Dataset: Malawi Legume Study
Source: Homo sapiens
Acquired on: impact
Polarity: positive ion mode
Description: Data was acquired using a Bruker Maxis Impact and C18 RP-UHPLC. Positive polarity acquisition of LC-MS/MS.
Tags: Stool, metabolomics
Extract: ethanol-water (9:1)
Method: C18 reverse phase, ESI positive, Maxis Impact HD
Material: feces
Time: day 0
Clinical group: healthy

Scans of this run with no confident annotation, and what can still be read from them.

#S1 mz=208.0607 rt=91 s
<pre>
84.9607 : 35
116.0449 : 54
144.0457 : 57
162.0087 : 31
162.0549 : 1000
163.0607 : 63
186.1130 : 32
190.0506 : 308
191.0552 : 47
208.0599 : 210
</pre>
Ion C10H10NO4+, likely [M+H]+ of C10H9NO4; structure open. This scan alone may not settle the call. (p = 0.92).
Peak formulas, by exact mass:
m/z 208.0599 C10H10NO4+ (precursor)
m/z 190.0506 C10H8NO3+
m/z 162.0549 C9H8NO2+

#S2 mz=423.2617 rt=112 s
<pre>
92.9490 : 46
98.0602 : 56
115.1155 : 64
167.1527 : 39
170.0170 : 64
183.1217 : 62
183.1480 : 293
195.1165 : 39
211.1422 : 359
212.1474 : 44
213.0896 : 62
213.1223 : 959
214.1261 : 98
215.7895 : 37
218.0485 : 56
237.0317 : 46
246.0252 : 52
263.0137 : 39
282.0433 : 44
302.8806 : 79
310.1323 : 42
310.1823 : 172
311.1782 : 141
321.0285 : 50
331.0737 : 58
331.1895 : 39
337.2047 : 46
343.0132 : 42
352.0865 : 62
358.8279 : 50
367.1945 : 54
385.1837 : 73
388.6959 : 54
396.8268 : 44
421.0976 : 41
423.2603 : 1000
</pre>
Composition C21H35N4O5+; not identified further. This scan alone may not settle the call.

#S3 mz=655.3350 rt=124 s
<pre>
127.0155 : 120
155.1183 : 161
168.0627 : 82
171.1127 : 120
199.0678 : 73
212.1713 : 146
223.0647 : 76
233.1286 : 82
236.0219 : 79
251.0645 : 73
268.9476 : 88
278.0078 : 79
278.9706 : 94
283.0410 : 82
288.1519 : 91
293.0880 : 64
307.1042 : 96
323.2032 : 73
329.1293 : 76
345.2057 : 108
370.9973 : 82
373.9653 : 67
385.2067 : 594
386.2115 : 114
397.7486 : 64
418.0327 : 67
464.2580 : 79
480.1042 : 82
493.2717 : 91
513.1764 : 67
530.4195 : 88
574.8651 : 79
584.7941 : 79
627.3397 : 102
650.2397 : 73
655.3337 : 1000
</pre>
Losses from the precursor: CO to 627.3397. Small ions: 155.1183 C8H15N2O+.

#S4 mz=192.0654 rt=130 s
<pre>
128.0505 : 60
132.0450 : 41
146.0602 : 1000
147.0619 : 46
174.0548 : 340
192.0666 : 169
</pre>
[M+H]+ of C10H9NO3, probably (2-oxo-2,3-dihydro-1H-indol-3-yl)acetic acid, O=C(O)CC1C(O)=Nc2ccccc21. Likely class: Indoles and derivatives. (p = 0.78).
Peak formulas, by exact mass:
m/z 192.0666 C10H10NO3+ (precursor)
m/z 174.0548 C10H8NO2+
m/z 146.0602 C9H8NO+
m/z 132.0450 C8H6NO+
m/z 128.0505 C9H6N+
Possible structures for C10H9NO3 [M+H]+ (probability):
(2-oxo-2,3-dihydro-1H-indol-3-yl)acetic acid, O=C(O)CC1C(O)=Nc2ccccc21, p=0.78
4-hydroxy-1,2-dihydroquinoline-2-carboxylic acid, O=C(O)C1C=C(O)c2ccccc2N1, p=0.03
not listed, p=0.19

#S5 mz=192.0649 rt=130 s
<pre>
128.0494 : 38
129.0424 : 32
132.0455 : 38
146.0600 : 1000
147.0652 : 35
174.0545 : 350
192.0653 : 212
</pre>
[M+H]+ of C10H9NO3, probably (2-oxo-2,3-dihydro-1H-indol-3-yl)acetic acid, O=C(O)CC1C(O)=Nc2ccccc21. Likely class: Indoles and derivatives. (p = 0.78).
Peak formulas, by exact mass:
m/z 192.0653 C10H10NO3+ (precursor)
m/z 174.0545 C10H8NO2+
m/z 146.0600 C9H8NO+
Possible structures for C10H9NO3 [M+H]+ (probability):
(2-oxo-2,3-dihydro-1H-indol-3-yl)acetic acid, O=C(O)CC1C(O)=Nc2ccccc21, p=0.78
4-hydroxy-1,2-dihydroquinoline-2-carboxylic acid, O=C(O)C1C=C(O)c2ccccc2N1, p=0.03
not listed, p=0.19

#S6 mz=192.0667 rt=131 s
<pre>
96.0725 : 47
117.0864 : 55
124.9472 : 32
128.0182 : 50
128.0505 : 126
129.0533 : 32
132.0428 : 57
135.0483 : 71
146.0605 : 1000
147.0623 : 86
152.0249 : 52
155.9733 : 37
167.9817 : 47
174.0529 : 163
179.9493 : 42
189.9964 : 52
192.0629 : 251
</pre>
Tentatively (2-oxo-2,3-dihydro-1H-indol-3-yl)acetic acid, O=C(O)CC1C(O)=Nc2ccccc21 (C10H9NO3, [M+H]+). This scan alone may not settle the call. (p = 0.52).
Peak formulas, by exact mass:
m/z 146.0605 C9H8NO+
m/z 128.0505 C9H6N+
Possible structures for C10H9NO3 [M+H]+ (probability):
(2-oxo-2,3-dihydro-1H-indol-3-yl)acetic acid, O=C(O)CC1C(O)=Nc2ccccc21, p=0.52
5-hydroxyindole-3-acetic acid, O=C(O)Cc1c[nH]c2ccc(O)cc12, p=0.04
not listed, p=0.44

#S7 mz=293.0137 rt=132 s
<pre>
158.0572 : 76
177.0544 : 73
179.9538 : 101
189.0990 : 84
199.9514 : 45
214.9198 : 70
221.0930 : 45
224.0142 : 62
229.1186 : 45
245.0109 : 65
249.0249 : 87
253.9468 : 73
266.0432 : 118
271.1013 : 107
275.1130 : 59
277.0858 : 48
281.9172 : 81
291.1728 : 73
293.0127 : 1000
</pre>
Tentative composition C9H10N4NaO2S2+. This scan alone may not settle the call.

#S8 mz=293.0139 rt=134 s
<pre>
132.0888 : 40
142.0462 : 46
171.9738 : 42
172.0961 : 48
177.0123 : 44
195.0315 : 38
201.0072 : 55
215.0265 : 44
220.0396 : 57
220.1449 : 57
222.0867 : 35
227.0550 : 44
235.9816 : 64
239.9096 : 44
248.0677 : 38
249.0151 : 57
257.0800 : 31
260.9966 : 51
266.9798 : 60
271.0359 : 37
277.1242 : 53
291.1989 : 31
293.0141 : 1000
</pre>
Tentative composition C9H10N4NaO2S2+. This scan alone may not settle the call.

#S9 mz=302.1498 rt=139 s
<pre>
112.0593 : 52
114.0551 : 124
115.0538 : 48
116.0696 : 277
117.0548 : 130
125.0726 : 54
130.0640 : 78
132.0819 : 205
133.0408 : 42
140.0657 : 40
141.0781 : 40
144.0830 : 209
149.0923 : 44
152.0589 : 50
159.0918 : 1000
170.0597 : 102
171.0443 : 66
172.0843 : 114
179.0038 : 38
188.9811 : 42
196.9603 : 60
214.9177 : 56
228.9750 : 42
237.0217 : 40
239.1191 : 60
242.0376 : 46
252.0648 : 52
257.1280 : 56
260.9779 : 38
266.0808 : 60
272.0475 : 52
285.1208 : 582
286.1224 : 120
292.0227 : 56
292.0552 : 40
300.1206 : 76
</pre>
[M+H]+ of C16H19N3O3; a weak lead is trp-pro, NC(Cc1c[nH]c2ccccc12)C(=O)N1CCCC1C(=O)O or something close to it. This scan alone may not settle the call. (p = 0.69).
Peak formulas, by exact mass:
m/z 257.1280 C15H17N2O2+
m/z 239.1191 C15H15N2O+
m/z 171.0443 C11H7O2+
m/z 170.0597 C11H8NO+
m/z 159.0918 C10H11N2+
m/z 149.0923 C5H13N2O3+
m/z 132.0819 C9H10N+
m/z 117.0548 C5H9O3+
m/z 115.0538 C9H7+
m/z 114.0551 C5H8NO2+
Possible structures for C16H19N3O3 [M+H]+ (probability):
trp-pro, NC(Cc1c[nH]c2ccccc12)C(=O)N1CCCC1C(=O)O, p=0.40
NC(Cc1cc2ccccc2[nH]1)C(=O)N1CCCC1C(=O)O, p=0.03
not listed, p=0.57

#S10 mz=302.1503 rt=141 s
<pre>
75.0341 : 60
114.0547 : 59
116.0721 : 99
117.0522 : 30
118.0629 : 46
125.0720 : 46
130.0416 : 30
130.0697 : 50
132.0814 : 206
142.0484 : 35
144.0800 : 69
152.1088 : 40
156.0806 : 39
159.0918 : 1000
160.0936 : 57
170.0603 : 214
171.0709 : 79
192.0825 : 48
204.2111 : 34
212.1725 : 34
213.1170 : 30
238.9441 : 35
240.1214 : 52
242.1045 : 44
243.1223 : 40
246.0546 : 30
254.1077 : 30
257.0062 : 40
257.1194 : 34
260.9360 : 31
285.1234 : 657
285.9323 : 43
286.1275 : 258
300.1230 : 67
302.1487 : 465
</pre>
Likely trp-pro, NC(Cc1c[nH]c2ccccc12)C(=O)N1CCCC1C(=O)O or a close isomer (C16H19N3O3, [M+H]+). Likely class: Carboxylic acids and derivatives. (p = 0.87).
Peak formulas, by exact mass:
m/z 302.1487 C16H20N3O3+ (precursor)
m/z 285.1234 C16H17N2O3+
m/z 170.0603 C11H8NO+
m/z 159.0918 C10H11N2+
m/z 144.0800 C10H10N+
m/z 132.0814 C9H10N+
m/z 125.0720 C6H9N2O+
m/z 114.0547 C5H8NO2+
Possible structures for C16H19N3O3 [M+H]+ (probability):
trp-pro, NC(Cc1c[nH]c2ccccc12)C(=O)N1CCCC1C(=O)O, p=0.87
not listed, p=0.13

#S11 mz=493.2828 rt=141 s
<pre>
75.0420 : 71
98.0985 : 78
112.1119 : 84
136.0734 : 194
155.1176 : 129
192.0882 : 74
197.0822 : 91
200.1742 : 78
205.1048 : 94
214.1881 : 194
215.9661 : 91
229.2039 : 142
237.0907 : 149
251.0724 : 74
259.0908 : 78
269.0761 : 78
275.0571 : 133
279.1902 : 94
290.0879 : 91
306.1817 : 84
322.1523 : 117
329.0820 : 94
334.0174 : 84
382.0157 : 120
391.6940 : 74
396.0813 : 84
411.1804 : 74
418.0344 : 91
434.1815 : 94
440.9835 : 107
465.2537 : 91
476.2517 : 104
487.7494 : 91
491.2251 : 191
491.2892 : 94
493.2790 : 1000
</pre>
Tentative composition C28H37N4O4+. This scan alone may not settle the call.

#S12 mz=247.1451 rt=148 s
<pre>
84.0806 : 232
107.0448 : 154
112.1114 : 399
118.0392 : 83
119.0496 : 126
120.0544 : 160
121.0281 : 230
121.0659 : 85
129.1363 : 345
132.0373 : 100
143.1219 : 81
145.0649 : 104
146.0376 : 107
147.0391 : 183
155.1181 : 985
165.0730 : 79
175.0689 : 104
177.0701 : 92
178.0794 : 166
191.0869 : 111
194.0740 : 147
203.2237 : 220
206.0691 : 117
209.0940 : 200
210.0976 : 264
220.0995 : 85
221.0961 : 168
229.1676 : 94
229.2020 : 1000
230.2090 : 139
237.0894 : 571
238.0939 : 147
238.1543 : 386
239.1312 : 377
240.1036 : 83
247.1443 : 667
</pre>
Tentative composition C14H19N2O2+. This scan alone may not settle the call. Much of the strong signal is not assigned to this ion.

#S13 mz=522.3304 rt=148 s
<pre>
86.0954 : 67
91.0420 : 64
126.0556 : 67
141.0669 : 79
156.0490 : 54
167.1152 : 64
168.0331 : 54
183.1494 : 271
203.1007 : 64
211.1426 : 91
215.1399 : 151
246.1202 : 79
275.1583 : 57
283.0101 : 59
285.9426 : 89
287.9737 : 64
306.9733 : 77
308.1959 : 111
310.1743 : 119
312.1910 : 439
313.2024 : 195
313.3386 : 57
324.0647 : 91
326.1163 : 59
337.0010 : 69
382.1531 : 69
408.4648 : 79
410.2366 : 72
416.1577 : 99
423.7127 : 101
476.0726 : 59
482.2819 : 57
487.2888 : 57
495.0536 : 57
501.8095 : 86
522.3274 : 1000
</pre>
Ion C26H44N5O6+, likely [M+H]+ of C26H43N5O6; structure open. This scan alone may not settle the call. (p = 0.90).
Peak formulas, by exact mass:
m/z 522.3274 C26H44N5O6+ (precursor)
m/z 312.1910 C15H26N3O4+
m/z 308.1959 C16H26N3O3+
m/z 246.1202 C8H16N5O4+
m/z 215.1399 C10H19N2O3+
m/z 211.1426 C9H17N5O+•
m/z 183.1494 C10H19N2O+
m/z 141.0669 C6H9N2O2+
m/z 126.0556 C6H8NO2+
m/z 91.0420 C6H5N+•
Possible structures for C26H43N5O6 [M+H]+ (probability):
CCC(C)C(N)C(=O)N1CCCC1C(=O)N1CCCC1C(=O)N1CCCC1C(=O)NC(C(=O)O)C(C)C (in silico), p=0.07
CC(C)CC(N)C(=O)N1CCCC1C(=O)N1CCCC1C(=O)N1CCCC1C(=O)NC(C(=O)O)C(C)C (in silico), p=0.06
not listed, p=0.87

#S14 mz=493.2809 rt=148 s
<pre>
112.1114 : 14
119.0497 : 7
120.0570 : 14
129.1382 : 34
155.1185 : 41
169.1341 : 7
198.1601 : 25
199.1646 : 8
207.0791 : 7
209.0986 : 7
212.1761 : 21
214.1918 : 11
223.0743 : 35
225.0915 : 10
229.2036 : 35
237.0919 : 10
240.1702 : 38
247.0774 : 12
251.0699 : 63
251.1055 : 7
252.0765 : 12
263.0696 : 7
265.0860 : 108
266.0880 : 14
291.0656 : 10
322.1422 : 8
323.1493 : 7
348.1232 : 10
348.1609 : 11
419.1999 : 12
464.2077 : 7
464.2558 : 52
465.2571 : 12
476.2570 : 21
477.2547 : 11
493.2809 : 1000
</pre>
[M+H]+ of C28H36N4O4; a weak lead is O=C1CC2NCCCNCCCCN(CCCN1)C(=O)C1c3c(cccc32)OC1c1ccc(O)cc1 or something close to it. (p = 0.50).
Peak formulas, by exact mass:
m/z 493.2809 C28H37N4O4+ (precursor)
m/z 476.2570 C28H34N3O4+
m/z 464.2558 C27H34N3O4+
m/z 348.1609 C22H22NO3+
m/z 348.1232 C21H18NO4+
m/z 323.1493 C18H19N4O2+
m/z 291.0656 C18H11O4+
m/z 265.0860 C17H13O3+
m/z 263.0696 C17H11O3+
m/z 252.0765 C14H10N3O2+
m/z 251.0699 C16H11O3+
m/z 240.1702 C12H22N3O2+
m/z 237.0919 C16H13O2+
m/z 225.0915 C15H13O2+
m/z 214.1918 C11H24N3O+
m/z 212.1761 C11H22N3O+
m/z 198.1601 C10H20N3O+
m/z 169.1341 C9H17N2O+
m/z 155.1185 C8H15N2O+
m/z 129.1382 C7H17N2+
m/z 120.0570 C8H8O+•
m/z 119.0497 C8H7O+
m/z 112.1114 C7H14N+
Possible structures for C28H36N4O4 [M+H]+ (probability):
O=C1C2c3cc(ccc3OC2c2ccc(O)cc2)C2CC(O)=NCCCN1CCCCNCCCN2, p=0.27
O=C1CC2NCCCNCCCCN(CCCN1)C(=O)C=Cc1ccc(O)c(c1)Oc1ccc2cc1, p=0.15
O=C1CC2NCCCNCCCCN(CCCN1)C(=O)C1c3c(cccc32)OC1c1ccc(O)cc1, p=0.14
not listed, p=0.44

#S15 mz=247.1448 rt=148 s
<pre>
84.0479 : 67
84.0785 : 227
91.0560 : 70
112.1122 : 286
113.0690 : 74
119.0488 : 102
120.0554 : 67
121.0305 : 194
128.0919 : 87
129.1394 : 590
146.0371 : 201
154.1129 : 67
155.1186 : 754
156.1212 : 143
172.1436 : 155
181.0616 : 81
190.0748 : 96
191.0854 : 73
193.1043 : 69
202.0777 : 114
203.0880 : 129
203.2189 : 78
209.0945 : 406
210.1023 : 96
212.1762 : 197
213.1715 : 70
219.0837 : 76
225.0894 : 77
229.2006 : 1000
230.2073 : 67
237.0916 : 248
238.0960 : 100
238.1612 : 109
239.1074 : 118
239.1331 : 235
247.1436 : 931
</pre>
Tentative composition C14H19N2O2+. This scan alone may not settle the call. Much of the strong signal is not assigned to this ion.

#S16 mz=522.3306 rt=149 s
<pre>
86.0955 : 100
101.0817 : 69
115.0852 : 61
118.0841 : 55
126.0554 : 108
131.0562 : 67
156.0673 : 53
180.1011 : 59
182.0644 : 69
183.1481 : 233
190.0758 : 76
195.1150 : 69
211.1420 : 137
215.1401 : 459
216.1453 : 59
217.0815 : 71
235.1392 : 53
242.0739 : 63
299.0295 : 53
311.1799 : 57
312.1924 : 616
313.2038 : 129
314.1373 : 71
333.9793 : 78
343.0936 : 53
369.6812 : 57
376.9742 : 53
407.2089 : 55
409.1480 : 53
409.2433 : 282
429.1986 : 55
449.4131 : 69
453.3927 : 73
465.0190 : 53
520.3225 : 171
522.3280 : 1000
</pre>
Ion C26H44N5O6+, likely [M+H]+ of C26H43N5O6; structure open. Likely class: Polypeptides. This scan alone may not settle the call. (p = 0.88).
Peak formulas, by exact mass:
m/z 409.2433 C20H33N4O5+
m/z 312.1924 C15H26N3O4+
m/z 242.0739 C18H10O+•
m/z 235.1392 C8H19N4O4+
m/z 217.0815 C8H13N2O5+
m/z 215.1401 C10H19N2O3+
m/z 211.1420 C9H17N5O+•
m/z 126.0554 C6H8NO2+
Possible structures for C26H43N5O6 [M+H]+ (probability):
CCC(C)C(N)C(=O)N1CCCC1C(=O)N1CCCC1C(=O)N1CCCC1C(=O)NC(C(=O)O)C(C)C (in silico), p=0.07
CC(C)CC(N)C(=O)N1CCCC1C(=O)N1CCCC1C(=O)N1CCCC1C(=O)NC(C(=O)O)C(C)C (in silico), p=0.06
not listed, p=0.87
